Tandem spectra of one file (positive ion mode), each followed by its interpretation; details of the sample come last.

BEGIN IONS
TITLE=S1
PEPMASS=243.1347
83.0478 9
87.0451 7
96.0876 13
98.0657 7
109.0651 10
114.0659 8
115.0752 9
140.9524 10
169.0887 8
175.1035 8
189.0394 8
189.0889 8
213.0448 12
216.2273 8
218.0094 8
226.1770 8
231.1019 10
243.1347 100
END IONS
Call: Small ions: 87.0451 C4H7O2+. No confident formula. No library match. Observed at 4.7 min.

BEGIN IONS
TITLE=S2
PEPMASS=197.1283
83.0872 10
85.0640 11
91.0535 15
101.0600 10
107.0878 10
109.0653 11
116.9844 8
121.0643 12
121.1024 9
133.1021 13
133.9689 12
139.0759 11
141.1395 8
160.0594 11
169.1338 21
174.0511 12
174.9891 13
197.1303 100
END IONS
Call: Tentative composition C10H17N2O2+. Observed at 4.8 min.

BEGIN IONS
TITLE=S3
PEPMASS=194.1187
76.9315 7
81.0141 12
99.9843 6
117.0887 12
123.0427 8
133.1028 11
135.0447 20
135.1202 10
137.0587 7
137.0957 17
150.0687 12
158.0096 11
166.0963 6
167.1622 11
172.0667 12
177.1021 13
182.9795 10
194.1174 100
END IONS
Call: The ion is C11H16NO2+. This scan alone may not settle the call. Observed at 4.9 min.

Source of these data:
Acquired on: maXis
Study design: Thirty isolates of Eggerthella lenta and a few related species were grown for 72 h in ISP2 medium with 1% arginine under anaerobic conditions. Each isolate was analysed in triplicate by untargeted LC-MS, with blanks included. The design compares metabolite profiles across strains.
Method: maXis
Run type: blank
Title: UCSF E lenta cultures of 30 isolates
MassIVE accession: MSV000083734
